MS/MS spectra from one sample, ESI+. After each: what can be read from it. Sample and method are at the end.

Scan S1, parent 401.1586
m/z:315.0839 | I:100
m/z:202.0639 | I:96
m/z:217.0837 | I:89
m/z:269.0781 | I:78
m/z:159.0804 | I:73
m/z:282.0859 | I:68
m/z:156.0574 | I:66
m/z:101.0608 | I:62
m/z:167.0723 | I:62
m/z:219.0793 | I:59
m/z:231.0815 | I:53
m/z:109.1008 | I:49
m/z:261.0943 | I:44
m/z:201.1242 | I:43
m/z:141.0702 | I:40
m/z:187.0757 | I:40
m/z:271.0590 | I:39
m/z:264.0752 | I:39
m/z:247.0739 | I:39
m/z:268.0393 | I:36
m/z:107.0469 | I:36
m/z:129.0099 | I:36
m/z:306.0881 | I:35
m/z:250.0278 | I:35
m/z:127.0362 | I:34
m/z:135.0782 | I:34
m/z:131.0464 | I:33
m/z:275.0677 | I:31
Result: Small ions: 109.1008 C8H13+. Retention time: 6.1 min.

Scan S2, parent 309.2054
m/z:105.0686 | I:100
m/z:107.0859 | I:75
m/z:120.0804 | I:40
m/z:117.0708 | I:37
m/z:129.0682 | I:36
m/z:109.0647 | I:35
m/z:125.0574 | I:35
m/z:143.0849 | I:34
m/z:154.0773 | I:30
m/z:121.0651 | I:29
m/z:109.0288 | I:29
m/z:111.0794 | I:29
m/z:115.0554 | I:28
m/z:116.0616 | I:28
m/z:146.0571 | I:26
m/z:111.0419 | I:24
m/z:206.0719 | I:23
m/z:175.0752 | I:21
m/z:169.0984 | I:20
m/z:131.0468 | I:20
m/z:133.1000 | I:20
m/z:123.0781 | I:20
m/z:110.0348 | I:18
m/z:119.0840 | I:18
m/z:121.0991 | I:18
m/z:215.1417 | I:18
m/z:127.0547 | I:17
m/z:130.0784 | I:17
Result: Small ions: 120.0804 C8H10N+, 109.0647 C7H9O+. Commonly read as 120.0804 (phenylalanine immonium), though other structures fit. Retention time: 6.2 min.

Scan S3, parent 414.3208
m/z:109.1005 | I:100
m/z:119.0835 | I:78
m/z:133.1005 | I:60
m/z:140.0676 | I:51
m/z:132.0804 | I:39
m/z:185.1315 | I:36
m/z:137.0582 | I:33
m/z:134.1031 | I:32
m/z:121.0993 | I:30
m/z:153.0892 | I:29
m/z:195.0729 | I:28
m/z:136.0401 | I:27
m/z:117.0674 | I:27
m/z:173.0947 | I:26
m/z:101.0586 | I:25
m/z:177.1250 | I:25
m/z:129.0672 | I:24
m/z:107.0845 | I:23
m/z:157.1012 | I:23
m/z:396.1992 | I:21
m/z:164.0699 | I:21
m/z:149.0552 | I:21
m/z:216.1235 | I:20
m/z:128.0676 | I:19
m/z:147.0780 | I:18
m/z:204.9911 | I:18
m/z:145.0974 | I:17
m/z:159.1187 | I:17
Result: Ion formula probably C23H44NO5+. Retention time: 5.9 min.

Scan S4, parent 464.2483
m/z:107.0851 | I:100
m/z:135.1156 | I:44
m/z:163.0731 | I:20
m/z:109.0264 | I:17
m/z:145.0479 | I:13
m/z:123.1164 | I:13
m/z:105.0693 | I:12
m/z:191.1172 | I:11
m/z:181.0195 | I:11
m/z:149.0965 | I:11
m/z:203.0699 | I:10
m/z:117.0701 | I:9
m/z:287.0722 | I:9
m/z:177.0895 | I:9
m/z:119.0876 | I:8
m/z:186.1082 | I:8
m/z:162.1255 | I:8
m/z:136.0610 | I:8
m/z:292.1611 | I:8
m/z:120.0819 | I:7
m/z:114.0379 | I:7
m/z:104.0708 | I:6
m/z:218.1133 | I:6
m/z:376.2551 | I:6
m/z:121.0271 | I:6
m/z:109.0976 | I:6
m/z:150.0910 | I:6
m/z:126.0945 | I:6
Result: Ion formula probably C21H38NO10+. Retention time: 5.9 min.

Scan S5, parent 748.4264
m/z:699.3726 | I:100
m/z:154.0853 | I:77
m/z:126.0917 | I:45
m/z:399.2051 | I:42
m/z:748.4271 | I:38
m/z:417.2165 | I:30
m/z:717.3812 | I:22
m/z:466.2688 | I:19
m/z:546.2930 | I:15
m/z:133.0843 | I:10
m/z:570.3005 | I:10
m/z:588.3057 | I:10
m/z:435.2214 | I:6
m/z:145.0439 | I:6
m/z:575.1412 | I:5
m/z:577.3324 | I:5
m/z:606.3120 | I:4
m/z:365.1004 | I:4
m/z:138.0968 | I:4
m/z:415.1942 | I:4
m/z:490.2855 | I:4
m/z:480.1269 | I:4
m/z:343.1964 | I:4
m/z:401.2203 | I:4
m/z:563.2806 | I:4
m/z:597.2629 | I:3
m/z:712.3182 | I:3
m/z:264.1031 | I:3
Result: Losses from the precursor: CH5N to 717.3812. Small ions: 154.0853 C8H12NO2+. Retention time: 6.0 min.

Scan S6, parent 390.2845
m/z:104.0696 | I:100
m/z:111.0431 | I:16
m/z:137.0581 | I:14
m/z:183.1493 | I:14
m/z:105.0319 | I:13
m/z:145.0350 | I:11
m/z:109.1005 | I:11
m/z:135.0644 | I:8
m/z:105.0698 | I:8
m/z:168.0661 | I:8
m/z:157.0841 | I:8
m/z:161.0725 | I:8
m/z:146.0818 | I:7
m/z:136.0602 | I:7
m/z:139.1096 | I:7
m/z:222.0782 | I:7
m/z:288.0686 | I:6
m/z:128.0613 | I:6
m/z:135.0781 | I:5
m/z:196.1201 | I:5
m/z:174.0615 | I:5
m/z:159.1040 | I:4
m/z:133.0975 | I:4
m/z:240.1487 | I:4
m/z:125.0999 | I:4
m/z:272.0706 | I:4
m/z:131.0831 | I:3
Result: Small ions: 135.0644 C5H11O4+, 109.1005 C8H13+, 105.0698 C8H9+, 104.0696 C4H10NO2+. Tentative formulas, best first: C20H40NO6+ (score 0.45, explains 43%). Retention time: 6.2 min.

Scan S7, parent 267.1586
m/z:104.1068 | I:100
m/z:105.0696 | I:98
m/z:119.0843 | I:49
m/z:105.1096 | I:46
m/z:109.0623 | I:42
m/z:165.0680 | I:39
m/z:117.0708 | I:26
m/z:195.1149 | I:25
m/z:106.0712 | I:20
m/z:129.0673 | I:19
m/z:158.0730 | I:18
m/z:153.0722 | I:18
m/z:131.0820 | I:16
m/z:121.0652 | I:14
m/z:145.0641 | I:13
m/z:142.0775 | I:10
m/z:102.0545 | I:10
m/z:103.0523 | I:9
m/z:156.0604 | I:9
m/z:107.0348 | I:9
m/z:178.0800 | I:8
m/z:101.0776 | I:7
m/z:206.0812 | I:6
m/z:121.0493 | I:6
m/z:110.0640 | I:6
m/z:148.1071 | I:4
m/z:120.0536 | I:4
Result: Composition C15H23O4+; not identified further. Some main peaks are unassigned, so the spectrum may be mixed. Retention time: 6.1 min.

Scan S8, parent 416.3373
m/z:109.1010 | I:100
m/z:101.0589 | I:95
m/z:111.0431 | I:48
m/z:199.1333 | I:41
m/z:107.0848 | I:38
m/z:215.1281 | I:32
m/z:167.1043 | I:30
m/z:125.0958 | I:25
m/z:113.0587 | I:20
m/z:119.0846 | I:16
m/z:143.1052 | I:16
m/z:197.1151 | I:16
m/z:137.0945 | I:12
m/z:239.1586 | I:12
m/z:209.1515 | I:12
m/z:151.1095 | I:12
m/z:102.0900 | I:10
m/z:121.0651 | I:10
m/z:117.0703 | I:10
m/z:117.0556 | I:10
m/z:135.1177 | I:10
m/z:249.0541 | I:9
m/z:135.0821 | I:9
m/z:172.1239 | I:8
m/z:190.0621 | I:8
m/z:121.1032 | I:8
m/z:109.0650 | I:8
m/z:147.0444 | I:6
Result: Small ions: 125.0958 C8H13O+, 111.0431 C6H7O2+, 109.1010 C8H13+, 107.0848 C8H11+, 101.0589 C5H9O2+. Tentative formulas, best first: C23H46NO5+ (score 0.20, explains 47%). Retention time: 6.2 min.

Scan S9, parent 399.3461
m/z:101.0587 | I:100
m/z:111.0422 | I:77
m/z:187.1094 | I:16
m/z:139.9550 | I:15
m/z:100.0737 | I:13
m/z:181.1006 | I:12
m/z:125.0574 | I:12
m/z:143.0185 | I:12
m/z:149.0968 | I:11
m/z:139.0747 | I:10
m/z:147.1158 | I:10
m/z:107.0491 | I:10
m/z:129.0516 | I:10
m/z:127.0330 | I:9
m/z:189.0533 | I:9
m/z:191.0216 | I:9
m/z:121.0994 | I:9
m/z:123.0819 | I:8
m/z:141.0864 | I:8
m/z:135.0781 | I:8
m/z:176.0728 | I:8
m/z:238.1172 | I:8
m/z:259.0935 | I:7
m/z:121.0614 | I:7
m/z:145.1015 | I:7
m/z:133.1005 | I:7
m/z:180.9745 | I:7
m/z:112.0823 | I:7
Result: Likely formula C24H46O4 ([M+H]+, ion C24H47O4+). Retention time: 6.1 min.

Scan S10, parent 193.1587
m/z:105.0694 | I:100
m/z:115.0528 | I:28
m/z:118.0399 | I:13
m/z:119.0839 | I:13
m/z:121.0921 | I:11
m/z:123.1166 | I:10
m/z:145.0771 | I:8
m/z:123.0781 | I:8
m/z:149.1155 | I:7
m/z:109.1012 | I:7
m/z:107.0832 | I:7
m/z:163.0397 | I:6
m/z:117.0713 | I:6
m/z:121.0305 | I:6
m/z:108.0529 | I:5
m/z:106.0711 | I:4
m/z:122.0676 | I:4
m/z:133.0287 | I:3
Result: Ion formula probably C13H21O+. This ion alone may not settle the call. Retention time: 6.2 min.

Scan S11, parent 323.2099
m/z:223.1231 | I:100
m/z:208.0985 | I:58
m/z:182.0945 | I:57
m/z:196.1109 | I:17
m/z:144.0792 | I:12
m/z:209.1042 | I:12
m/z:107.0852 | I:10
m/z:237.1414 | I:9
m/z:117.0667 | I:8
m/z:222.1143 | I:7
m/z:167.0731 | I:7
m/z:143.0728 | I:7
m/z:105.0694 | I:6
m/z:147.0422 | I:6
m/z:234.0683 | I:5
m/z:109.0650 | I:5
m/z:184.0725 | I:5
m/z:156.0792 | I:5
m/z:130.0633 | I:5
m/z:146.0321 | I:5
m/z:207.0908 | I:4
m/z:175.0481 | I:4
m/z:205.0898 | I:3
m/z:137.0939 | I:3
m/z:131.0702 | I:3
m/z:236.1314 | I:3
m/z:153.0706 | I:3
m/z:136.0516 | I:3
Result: Small ions: 107.0852 C8H11+, 105.0694 C8H9+. Retention time: 6.1 min.

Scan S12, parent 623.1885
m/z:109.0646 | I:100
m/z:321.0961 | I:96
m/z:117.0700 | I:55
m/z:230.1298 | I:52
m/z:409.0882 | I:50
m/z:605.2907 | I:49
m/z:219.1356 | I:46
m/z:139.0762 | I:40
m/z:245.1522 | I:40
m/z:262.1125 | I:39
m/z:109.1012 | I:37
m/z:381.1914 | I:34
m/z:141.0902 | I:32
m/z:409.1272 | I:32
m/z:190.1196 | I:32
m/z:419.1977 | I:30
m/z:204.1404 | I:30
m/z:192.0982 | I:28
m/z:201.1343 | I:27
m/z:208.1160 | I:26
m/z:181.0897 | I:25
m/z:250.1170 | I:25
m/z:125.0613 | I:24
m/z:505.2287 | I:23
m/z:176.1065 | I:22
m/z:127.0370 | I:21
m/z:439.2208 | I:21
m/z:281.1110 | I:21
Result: Small ions: 141.0902 C8H13O2+, 109.1012 C8H13+, 109.0646 C7H9O+. Retention time: 5.9 min.

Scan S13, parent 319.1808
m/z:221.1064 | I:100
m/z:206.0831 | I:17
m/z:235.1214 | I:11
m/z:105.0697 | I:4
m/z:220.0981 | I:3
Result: Tentative formulas, best first: C21H23N2O+ (score 0.49, explains 83%). Retention time: 6.1 min.

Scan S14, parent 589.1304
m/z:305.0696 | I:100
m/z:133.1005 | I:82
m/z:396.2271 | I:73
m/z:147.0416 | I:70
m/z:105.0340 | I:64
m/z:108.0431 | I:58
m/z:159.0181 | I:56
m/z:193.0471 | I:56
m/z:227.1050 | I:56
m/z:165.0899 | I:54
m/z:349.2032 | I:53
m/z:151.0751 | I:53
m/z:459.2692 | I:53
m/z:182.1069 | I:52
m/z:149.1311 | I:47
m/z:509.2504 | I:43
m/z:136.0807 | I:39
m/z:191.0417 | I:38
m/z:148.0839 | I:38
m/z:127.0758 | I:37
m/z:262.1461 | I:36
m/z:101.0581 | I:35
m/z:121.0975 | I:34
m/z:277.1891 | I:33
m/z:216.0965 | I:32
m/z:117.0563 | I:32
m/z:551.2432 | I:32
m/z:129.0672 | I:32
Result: Small ions: 151.0751 C9H11O2+, 149.1311 C11H17+. Retention time: 5.9 min.

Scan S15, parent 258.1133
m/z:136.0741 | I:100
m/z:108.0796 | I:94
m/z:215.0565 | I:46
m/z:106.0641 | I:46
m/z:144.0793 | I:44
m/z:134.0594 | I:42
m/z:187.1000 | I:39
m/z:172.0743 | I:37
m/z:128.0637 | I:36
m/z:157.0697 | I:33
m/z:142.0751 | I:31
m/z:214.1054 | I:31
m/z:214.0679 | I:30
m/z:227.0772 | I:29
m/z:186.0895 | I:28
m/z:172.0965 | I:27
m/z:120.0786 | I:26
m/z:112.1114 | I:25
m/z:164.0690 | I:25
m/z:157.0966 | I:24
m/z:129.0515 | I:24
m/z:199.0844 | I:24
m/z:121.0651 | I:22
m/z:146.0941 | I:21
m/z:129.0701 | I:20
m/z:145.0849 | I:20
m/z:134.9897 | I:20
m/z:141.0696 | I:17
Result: Losses from the precursor: C5H7NO3 to 129.0701. Small ions: 141.0696 C11H9+, 112.1114 C7H14N+, 106.0641 C7H8N+. Retention time: 6.2 min.

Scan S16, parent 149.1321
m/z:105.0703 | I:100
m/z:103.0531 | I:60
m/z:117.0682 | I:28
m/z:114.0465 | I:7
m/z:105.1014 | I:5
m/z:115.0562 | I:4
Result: Ion formula probably C11H17+. Retention time: 6.2 min.

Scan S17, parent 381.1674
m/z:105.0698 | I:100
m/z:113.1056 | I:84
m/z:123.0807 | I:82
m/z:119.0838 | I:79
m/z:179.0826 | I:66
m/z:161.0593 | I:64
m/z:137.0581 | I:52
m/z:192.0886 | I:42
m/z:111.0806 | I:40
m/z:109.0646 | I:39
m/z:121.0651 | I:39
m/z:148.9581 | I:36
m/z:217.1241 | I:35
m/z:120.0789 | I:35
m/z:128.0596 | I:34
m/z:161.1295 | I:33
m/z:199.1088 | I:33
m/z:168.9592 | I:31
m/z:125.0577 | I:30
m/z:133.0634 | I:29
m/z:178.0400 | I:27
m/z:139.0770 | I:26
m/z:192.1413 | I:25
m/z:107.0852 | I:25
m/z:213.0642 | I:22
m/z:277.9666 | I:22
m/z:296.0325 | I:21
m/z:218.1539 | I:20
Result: Small ions: 109.0646 C7H9O+, 107.0852 C8H11+, 105.0698 C8H9+. Retention time: 6.1 min.

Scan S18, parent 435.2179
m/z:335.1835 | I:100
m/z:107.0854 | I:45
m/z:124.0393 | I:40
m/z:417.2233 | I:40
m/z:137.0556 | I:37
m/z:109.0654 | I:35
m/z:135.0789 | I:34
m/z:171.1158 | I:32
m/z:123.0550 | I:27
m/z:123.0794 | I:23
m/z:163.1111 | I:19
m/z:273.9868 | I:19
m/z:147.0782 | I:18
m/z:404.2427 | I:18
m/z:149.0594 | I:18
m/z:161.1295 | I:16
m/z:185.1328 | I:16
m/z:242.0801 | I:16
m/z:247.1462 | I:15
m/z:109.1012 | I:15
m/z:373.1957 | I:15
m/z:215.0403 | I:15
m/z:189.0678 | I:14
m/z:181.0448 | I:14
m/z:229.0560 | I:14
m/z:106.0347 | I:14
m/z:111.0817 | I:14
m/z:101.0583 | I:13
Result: Small ions: 171.1158 C13H15+, 163.1111 C11H15O+, 124.0393 C6H6NO2+, 123.0550 C6H7N2O+, 107.0854 C8H11+. Retention time: 6.1 min.

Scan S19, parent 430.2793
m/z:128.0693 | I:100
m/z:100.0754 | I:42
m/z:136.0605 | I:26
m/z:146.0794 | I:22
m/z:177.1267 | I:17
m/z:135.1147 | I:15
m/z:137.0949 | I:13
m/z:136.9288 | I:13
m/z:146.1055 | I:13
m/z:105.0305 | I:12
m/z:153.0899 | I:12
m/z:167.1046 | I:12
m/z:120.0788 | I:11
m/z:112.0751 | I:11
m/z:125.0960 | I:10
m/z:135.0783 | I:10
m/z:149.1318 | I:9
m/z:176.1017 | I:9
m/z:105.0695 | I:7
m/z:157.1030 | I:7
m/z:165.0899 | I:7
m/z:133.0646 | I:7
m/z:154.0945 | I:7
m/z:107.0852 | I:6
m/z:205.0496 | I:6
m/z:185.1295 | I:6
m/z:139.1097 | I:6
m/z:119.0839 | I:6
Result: Small ions: 149.1318 C11H17+, 125.0960 C8H13O+, 112.0751 C6H10NO+, 105.0695 C8H9+, 100.0754 C5H10NO+. Retention time: 6.1 min.

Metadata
Source: Oldenlandia diffusa
Instrument: 6545 Q-TOF LC/MS
Preparation in this study: 50% ethanol extract; LC-Q-TOF (Agilent 6545), positive ion mode, data-dependent acquisition.
Material: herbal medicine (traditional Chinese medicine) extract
Extract: 50% ethanol
Title: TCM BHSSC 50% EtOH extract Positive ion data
